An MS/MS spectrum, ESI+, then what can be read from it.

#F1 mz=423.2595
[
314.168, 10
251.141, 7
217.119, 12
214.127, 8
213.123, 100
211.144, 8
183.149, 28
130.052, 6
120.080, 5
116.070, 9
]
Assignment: Fragments: 213.123 C10H17N2O3+, 183.149 C10H19N2O+. Tentative composition C21H35N4O5+. Confidence 0.51. Retention 140 s.

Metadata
Source given for the study: environmental samples
Acquired on: maXis
Preparation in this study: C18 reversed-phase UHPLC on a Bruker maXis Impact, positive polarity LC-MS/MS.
Material: bacterial isolate
Setting: cave
Dataset: Cave Bacteria Metabolic Profiling
